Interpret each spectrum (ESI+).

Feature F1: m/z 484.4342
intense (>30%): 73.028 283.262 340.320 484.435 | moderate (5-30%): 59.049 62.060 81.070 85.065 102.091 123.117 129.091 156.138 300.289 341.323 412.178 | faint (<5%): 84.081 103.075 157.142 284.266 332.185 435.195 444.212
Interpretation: Best ion formula, uncertain: C29H58NO4+. Confidence 0.88. RT = 7.3 min.
Assigned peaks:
  484.435 = C29H58NO4+ precursor
  340.320 = C21H42NO2+
  300.289 = C18H38NO2+
  283.262 = C18H35O2+
  156.138 = C9H18NO+
  129.091 = C7H13O2+
  123.117 = C9H15+
  103.075 = C5H11O2+
  102.091 = C5H12NO+
  85.065 = C5H9O+
  84.081 = C5H10N+
  81.070 = C6H9+
  73.028 = C3H5O2+
  62.060 = C2H8NO+
  59.049 = C3H7O+

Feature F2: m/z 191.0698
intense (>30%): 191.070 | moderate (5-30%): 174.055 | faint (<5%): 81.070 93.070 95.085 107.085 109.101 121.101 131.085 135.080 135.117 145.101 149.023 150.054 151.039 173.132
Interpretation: Reads as calcium adduct ion (CaC5H15N2O3+). Confidence 0.57. RT = 7.3 min

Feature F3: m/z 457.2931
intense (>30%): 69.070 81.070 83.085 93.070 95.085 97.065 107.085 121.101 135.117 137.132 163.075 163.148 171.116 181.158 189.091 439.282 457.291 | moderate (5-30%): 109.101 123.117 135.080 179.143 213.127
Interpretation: The ion is C28H41O5+. This scan alone may not settle the call. Confidence 0.96. RT = 7.4 min.
Assigned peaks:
  457.291 = C28H41O5+ precursor
  213.127 = C15H17O+
  189.091 = C12H13O2+
  181.158 = C12H21O+
  179.143 = C12H19O+
  171.116 = C13H15+
  163.148 = C12H19+
  163.075 = C10H11O2+
  137.132 = C10H17+
  135.117 = C10H15+
  135.080 = C9H11O+
  123.117 = C9H15+
  109.101 = C8H13+
  107.085 = C8H11+
  97.065 = C6H9O+
  95.085 = C7H11+
  93.070 = C7H9+
  83.085 = C6H11+
  81.070 = C6H9+
  69.070 = C5H9+

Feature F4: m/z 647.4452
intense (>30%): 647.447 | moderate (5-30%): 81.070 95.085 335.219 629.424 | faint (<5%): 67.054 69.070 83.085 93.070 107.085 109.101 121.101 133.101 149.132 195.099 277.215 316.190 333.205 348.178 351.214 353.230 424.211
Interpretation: Best ion formula, uncertain: C36H64NaO8+. This scan alone may not settle the call. Confidence 0.62. RT = 7.4 min.
Assigned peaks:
  647.447 = C36H64NaO8+ precursor
  353.230 = C18H34NaO5+
  351.214 = C18H32NaO5+
  335.219 = C18H32NaO4+
  333.205 = C20H29O4+
  277.215 = C18H29O2+
  195.099 = C9H16NaO3+
  149.132 = C11H17+
  109.101 = C8H13+
  107.085 = C8H11+
  95.085 = C7H11+
  93.070 = C7H9+
  83.085 = C6H11+
  81.070 = C6H9+
  69.070 = C5H9+
  67.054 = C5H7+

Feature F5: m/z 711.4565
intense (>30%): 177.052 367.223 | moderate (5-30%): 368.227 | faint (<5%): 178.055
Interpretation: Best ion formula, uncertain: C44H64NaO6+. Class: Prenol lipids. Confidence 0.72. RT = 7.4 min.
Assigned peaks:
  367.223 = C22H32NaO3+
  177.052 = C8H10NaO3+

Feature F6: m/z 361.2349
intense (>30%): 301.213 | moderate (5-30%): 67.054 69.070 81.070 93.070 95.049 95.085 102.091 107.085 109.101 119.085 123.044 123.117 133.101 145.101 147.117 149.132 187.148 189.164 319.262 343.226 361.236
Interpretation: Best ion formula, uncertain: C22H33O4+. Confidence 0.78. RT = 7.5 min.
Assigned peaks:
  361.236 = C22H33O4+ precursor
  343.226 = C22H31O3+ (H2O lost)
  189.164 = C14H21+
  187.148 = C14H19+
  149.132 = C11H17+
  145.101 = C11H13+
  123.117 = C9H15+
  123.044 = C7H7O2+
  119.085 = C9H11+
  109.101 = C8H13+
  107.085 = C8H11+
  95.085 = C7H11+
  95.049 = C6H7O+
  93.070 = C7H9+
  81.070 = C6H9+
  69.070 = C5H9+
  67.054 = C5H7+

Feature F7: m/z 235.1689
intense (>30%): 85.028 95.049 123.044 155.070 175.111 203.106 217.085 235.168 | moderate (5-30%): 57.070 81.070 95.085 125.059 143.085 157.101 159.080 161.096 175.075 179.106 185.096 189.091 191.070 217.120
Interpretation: Best ion formula, uncertain: C15H23O2+. Confidence 0.78. RT = 7.4 min.
Ranked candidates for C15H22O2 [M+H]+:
  0.23 3,5-Ditert-butyl-4-hydroxybenzaldehyde, CC(C)(C)c1cc(C=O)cc(C(C)(C)C)c1O
  0.17 3,5-Di-tert-butylsalicylaldehyde, CC(C)(C)c1cc(C=O)c(O)c(C(C)(C)C)c1
  0.60 other
Assigned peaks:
  235.168 = C15H23O2+ precursor
  179.106 = C11H15O2+ (C4H8 lost)
  175.111 = C12H15O+ (C3H8O lost)
  161.096 = C11H13O+ (C4H10O lost)
  157.101 = C12H13+ (C3H10O2 lost)
  125.059 = C7H9O2+
  123.044 = C7H7O2+
  95.085 = C7H11+
  95.049 = C6H7O+
  85.028 = C4H5O2+
  81.070 = C6H9+
  57.070 = C4H9+

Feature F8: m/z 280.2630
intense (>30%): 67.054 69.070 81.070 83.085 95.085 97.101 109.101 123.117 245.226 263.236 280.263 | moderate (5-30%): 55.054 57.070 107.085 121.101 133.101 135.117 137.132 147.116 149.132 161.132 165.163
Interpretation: Tentatively the lipid FA 18:2 amide (C18H33NO, [M+H]+). Confidence 0.66. RT = 7.5 min.
Assigned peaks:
  280.263 = C18H34NO+ precursor
  263.236 = C18H31O+ (NH3 lost)
  245.226 = C18H29+ (H2O + NH3 lost)
  165.163 = C12H21+
  149.132 = C11H17+
  137.132 = C10H17+
  135.117 = C10H15+
  123.117 = C9H15+
  109.101 = C8H13+
  107.085 = C8H11+
  97.101 = C7H13+
  95.085 = C7H11+
  83.085 = C6H11+
  81.070 = C6H9+
  69.070 = C5H9+
  67.054 = C5H7+
  57.070 = C4H9+
  55.054 = C4H7+

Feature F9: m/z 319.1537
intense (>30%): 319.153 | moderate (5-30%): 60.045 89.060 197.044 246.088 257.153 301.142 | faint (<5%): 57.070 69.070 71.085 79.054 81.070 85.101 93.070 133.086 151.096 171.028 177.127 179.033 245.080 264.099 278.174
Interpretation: C18H23O5+; most likely C18H22O5 as [M+H]+. No structure assigned. Confidence 0.80. RT = 7.3 min.
Assigned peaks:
  319.153 = C18H23O5+ precursor
  301.142 = C18H21O4+ (H2O lost)
  264.099 = C14H16O5+•
  257.153 = C17H21O2+ (CH2O3 lost)
  246.088 = C14H14O4+•
  245.080 = C14H13O4+ (C4H10O lost)
  197.044 = C9H9O5+
  179.033 = C9H7O4+
  177.127 = C12H17O+
  171.028 = C7H7O5+
  151.096 = C6H15O4+
  93.070 = C7H9+
  85.101 = C6H13+
  81.070 = C6H9+
  79.054 = C6H7+
  71.085 = C5H11+
  69.070 = C5H9+
  57.070 = C4H9+

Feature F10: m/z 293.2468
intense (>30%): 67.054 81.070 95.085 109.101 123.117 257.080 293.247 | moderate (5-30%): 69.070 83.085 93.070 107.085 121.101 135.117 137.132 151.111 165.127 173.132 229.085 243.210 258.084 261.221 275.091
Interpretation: Tentatively the lipid FA 18:3 methyl ester (C19H32O2, [M+H]+). Confidence 0.83. RT = 7.3 min.
Assigned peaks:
  293.247 = C19H33O2+ precursor
  261.221 = C18H29O+ (CH4O lost)
  243.210 = C18H27+ (CH6O2 lost)
  165.127 = C11H17O+
  151.111 = C10H15O+
  137.132 = C10H17+
  135.117 = C10H15+
  123.117 = C9H15+
  109.101 = C8H13+
  107.085 = C8H11+
  95.085 = C7H11+
  93.070 = C7H9+
  83.085 = C6H11+
  81.070 = C6H9+
  69.070 = C5H9+
  67.054 = C5H7+

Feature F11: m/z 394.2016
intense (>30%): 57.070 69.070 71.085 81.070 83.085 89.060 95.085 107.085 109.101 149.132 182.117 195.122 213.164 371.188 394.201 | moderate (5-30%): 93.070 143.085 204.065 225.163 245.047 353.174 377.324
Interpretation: By mass alone: 149.132 C11H17+, 143.085 C11H11+, 109.101 C8H13+, 107.085 C8H11+, 95.085 C7H11+, 93.070 C7H9+, 89.060 C4H9O2+, 83.085 C6H11+, 81.070 C6H9+, 71.085 C5H11+, 69.070 C5H9+, 57.070 C4H9+. Often a marker: 89.060 (polyethylene glycol unit); isomers are possible. RT = 7.5 min

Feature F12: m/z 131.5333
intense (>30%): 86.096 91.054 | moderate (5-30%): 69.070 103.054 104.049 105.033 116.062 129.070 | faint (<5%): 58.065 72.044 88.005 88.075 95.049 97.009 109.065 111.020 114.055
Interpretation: No confident match or formula. RT = 7.4 min

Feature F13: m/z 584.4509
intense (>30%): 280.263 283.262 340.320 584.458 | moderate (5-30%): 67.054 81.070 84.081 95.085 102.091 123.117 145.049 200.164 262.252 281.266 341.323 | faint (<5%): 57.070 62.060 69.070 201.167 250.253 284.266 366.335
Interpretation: C33H62NO7+; most likely C33H61NO7 as [M+H]+. No structure assigned. Class: Fatty Acyls. Confidence 0.89. RT = 7.5 min.
Ranked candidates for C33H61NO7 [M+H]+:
  0.19 CCCCCCCCCCCCCCCC(=O)OCCN1C(C)(C)CC(OC(=O)CCC(=O)OCCO)CC1(C)C (in silico)
  0.81 other
Assigned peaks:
  584.458 = C33H62NO7+ precursor
  366.335 = C23H44NO2+
  340.320 = C21H42NO2+
  283.262 = C18H35O2+
  280.263 = C18H34NO+
  262.252 = C18H32N+
  200.164 = C11H22NO2+
  145.049 = C6H9O4+
  123.117 = C9H15+
  102.091 = C5H12NO+
  95.085 = C7H11+
  84.081 = C5H10N+
  81.070 = C6H9+
  69.070 = C5H9+
  67.054 = C5H7+
  62.060 = C2H8NO+

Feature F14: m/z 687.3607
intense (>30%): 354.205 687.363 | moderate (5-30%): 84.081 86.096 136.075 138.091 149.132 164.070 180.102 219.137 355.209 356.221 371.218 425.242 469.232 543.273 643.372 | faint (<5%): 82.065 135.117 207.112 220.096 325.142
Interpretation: Losses from the precursor: CO2 to 643.372. By mass alone: 149.132 C11H17+, 138.091 C8H12NO+, 136.075 C8H10NO+, 86.096 C5H12N+, 84.081 C5H10N+. Often a marker: 84.081 (lysine or pipecolate immonium); isomers are possible. RT = 7.5 min

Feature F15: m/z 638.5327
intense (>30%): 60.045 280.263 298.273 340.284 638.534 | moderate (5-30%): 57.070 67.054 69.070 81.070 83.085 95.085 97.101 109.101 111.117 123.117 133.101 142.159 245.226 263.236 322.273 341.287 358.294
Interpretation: Best ion formula, uncertain: C38H72NO6+. This ion alone may not settle the call. Confidence 0.78. RT = 7.4 min.
Assigned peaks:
  638.534 = C38H72NO6+ precursor
  358.294 = C20H40NO4+
  340.284 = C20H38NO3+
  322.273 = C20H36NO2+
  298.273 = C18H36NO2+
  280.263 = C18H34NO+
  263.236 = C18H31O+
  245.226 = C18H29+
  142.159 = C9H20N+
  123.117 = C9H15+
  111.117 = C8H15+
  109.101 = C8H13+
  97.101 = C7H13+
  95.085 = C7H11+
  83.085 = C6H11+
  81.070 = C6H9+
  69.070 = C5H9+
  67.054 = C5H7+
  60.045 = C2H6NO+
  57.070 = C4H9+

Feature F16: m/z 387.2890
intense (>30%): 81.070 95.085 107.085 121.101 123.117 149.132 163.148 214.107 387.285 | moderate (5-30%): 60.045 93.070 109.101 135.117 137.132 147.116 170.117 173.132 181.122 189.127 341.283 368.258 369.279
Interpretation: Losses from the precursor: H2O to 369.279, CH2O2 to 341.283. By mass alone: 173.132 C13H17+, 170.117 C9H16NO2+, 163.148 C12H19+, 149.132 C11H17+, 137.132 C10H17+, 135.117 C10H15+, 123.117 C9H15+, 109.101 C8H13+, 107.085 C8H11+, 95.085 C7H11+, 93.070 C7H9+, 81.070 C6H9+, 60.045 C2H6NO+. RT = 7.5 min

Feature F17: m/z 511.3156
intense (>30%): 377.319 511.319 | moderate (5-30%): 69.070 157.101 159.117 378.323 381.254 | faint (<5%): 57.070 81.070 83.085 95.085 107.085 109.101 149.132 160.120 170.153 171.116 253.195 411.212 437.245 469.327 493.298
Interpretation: Best ion formula, uncertain: C25H48N2NaO5S+. Confidence 0.56. RT = 7.4 min.
Ranked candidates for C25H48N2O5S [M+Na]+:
  0.18 CCCCCCCCCCCCCC(=O)SCCNC(=O)CCNC(=O)C(O)C(C)(C)CO (in silico)
  0.82 other
Assigned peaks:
  511.319 = C25H48N2NaO5S+ precursor
  437.245 = C21H38N2NaO4S+ (C4H10O lost)
  381.254 = C19H38N2NaO2S+
  377.319 = C20H45N2O2S+
  171.116 = C13H15+
  170.153 = C10H20NO+
  159.117 = C12H15+
  157.101 = C12H13+
  149.132 = C11H17+
  109.101 = C8H13+
  95.085 = C7H11+
  83.085 = C6H11+
  81.070 = C6H9+
  69.070 = C5H9+
  57.070 = C4H9+

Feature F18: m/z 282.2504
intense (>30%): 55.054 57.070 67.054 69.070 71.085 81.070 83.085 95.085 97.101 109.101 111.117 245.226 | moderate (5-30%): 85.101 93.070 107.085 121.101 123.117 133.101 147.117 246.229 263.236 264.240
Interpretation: Best ion formula, uncertain: C18H33O2+. The selected precursor is its M+1 isotope peak. Confidence 0.68. RT = 7.4 min

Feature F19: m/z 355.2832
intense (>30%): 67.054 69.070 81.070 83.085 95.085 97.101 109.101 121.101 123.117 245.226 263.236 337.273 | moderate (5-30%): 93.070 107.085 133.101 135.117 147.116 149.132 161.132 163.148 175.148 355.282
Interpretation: C21H39O4+; most likely C21H38O4 as [M+H]+. No structure assigned. Confidence 0.97. RT = 7.5 min.
Assigned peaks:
  355.282 = C21H39O4+ precursor
  337.273 = C21H37O3+ (H2O lost)
  263.236 = C18H31O+ (C3H8O3 lost)
  245.226 = C18H29+
  175.148 = C13H19+
  163.148 = C12H19+
  161.132 = C12H17+
  149.132 = C11H17+
  135.117 = C10H15+
  123.117 = C9H15+
  109.101 = C8H13+
  107.085 = C8H11+
  97.101 = C7H13+
  95.085 = C7H11+
  93.070 = C7H9+
  83.085 = C6H11+
  81.070 = C6H9+
  69.070 = C5H9+
  67.054 = C5H7+

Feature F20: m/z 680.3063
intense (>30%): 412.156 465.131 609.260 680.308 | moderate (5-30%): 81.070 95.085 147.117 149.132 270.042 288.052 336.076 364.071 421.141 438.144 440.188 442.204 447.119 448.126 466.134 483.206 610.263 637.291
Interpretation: By mass alone: 149.132 C11H17+, 95.085 C7H11+, 81.070 C6H9+. RT = 7.4 min

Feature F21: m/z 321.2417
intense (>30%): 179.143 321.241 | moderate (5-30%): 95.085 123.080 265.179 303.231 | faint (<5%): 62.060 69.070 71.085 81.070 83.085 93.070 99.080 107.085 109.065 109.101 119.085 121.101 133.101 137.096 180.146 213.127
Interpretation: Tentatively the lipid FA 20:4;O (C20H32O3, [M+H]+). Confidence 0.53. RT = 7.5 min.
Assigned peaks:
  321.241 = C20H33O3+ precursor
  303.231 = C20H31O2+ (H2O lost)
  265.179 = C16H25O3+ (C4H8 lost)
  179.143 = C12H19O+
  123.080 = C8H11O+
  119.085 = C9H11+
  109.101 = C8H13+
  109.065 = C7H9O+
  107.085 = C8H11+
  99.080 = C6H11O+
  95.085 = C7H11+
  93.070 = C7H9+
  83.085 = C6H11+
  81.070 = C6H9+
  71.085 = C5H11+
  69.070 = C5H9+

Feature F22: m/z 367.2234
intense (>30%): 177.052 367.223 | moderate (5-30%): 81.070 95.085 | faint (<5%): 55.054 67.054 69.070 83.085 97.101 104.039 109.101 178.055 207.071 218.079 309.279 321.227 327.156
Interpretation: Best ion formula, uncertain: C22H32NaO3+. Class: Prenol lipids. Confidence 0.81. RT = 7.5 min.
Ranked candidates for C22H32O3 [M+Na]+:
  0.18 Tricycloalternarene 4a, COC1CCC(=O)C2=C1OC1(C)CC=C(C(C)CCC=C(C)C)C1C2
  0.16 Tricycloalternarene 4b, COC1CCC2=C(CC3C(C(C)CCC=C(C)C)=CCC3(C)O2)C1=O
  0.66 other
Assigned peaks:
  367.223 = C22H32NaO3+ precursor
  177.052 = C8H10NaO3+
  95.085 = C7H11+
  81.070 = C6H9+
  69.070 = C5H9+
  67.054 = C5H7+

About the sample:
Organism: Alternaria
MS platform: Q Exactive
Preparation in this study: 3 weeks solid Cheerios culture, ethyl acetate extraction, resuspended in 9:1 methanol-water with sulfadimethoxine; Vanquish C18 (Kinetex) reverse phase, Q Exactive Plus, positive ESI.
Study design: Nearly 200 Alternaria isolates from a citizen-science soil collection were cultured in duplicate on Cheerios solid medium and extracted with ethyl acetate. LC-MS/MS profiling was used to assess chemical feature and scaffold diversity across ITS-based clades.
Time: 3 weeks
Material: fungal culture extract
Extract: ethyl acetate
Method: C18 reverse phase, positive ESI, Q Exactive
Title: Chemical and Genetic Fungal Diversity
Tags: LCMS, ALTERNARIA
